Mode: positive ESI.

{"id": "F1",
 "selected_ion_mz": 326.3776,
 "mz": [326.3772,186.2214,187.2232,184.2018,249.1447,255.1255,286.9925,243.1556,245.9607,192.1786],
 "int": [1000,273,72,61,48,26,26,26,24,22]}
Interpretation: [M]+ of C22H48N; a weak lead is Didecyl-dimethylammonium, CCCCCCCCCC[N+](C)(C)CCCCCCCCCC or something close to it. Class: Organonitrogen compounds. Observed at 12.3 min.
Structure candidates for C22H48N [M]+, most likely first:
- Didecyl-dimethylammonium, CCCCCCCCCC[N+](C)(C)CCCCCCCCCC: 0.65
- decyl-dimethyl-(8-methylnonyl)azanium, CCCCCCCCCC[N+](C)(C)CCCCCCCC(C)C: 0.05
- something else: 0.30
Fragment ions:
- 186.2214 C12H28N+
- 326.3772 precursor

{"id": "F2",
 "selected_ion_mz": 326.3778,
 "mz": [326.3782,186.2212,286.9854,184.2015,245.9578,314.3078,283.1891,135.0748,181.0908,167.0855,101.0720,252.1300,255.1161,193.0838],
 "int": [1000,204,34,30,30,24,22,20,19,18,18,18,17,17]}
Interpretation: [M]+ of C22H48N; probably Didecyl-dimethylammonium, CCCCCCCCCC[N+](C)(C)CCCCCCCCCC or a near isomer. Observed at 12.2 min.
Structure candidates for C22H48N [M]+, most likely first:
- Didecyl-dimethylammonium, CCCCCCCCCC[N+](C)(C)CCCCCCCCCC: 0.39
- something else: 0.61
Fragment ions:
- 186.2212 C12H28N+
- 326.3782 precursor

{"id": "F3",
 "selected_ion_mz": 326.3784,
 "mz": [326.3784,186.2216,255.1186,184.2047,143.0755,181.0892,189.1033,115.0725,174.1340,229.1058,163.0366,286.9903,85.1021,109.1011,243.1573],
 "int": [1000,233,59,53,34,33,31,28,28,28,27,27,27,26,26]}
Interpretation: [M]+ of C22H48N; a weak lead is Didecyl-dimethylammonium, CCCCCCCCCC[N+](C)(C)CCCCCCCCCC or something close to it. Observed at 12.1 min.

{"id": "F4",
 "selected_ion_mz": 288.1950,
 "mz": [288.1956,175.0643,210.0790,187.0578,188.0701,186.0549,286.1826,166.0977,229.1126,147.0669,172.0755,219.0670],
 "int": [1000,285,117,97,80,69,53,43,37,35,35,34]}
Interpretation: Tentative composition C18H26NO2+. Observed at 11.8 min.

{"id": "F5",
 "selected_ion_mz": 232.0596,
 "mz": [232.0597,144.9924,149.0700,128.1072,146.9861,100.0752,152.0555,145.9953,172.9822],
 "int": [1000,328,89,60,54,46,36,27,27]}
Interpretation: [M+Na]+ of C7H15NO4S, probably 3[N-Morpholino]propane sulfonic acid, O=S(=O)(O)CCCN1CCOCC1. A better scan would help confirm this. Observed at 12.6 min.
Structure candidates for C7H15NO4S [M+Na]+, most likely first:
- 3[N-Morpholino]propane sulfonic acid, O=S(=O)(O)CCCN1CCOCC1: 0.84
- something else: 0.16
Fragment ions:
- 100.0752 C5H10NO+ methylene-morpholinium
- 128.1072 C7H14NO+ from *CCCN1CCOCC1
- 144.9924 C3H6NaO3S+ (C4H9NO lost)
- 232.0597 precursor

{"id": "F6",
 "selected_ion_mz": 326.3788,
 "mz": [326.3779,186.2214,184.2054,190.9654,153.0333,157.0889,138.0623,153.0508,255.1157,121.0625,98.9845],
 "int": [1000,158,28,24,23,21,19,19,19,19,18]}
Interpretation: [M]+ of C22H48N; a weak lead is Didecyl-dimethylammonium, CCCCCCCCCC[N+](C)(C)CCCCCCCCCC or something close to it. Observed at 11.7 min.
Structure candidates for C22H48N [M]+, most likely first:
- Didecyl-dimethylammonium, CCCCCCCCCC[N+](C)(C)CCCCCCCCCC: 0.61
- something else: 0.39
Fragment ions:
- 184.2054 C12H26N+
- 186.2214 C12H28N+
- 326.3779 precursor

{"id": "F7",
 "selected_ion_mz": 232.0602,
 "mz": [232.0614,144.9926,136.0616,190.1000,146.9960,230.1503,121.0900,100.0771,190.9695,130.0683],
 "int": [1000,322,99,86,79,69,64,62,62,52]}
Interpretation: Ion formula C7H15NNaO4S+; adduct and structure open. A better scan would help confirm this. Observed at 12.5 min.

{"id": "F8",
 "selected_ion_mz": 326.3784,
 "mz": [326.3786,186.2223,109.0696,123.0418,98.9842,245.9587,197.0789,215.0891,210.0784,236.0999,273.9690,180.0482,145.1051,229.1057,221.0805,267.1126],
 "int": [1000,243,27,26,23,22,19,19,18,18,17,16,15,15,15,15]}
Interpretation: Tentative composition C22H48N+. Observed at 12.3 min.

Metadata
Organism: Pseudomonas aeruginosa
Acquired on: impact
Medium: LB
Setting: static 24-well plate, 37 C
Strain: PAO1
Time: 72 h
Data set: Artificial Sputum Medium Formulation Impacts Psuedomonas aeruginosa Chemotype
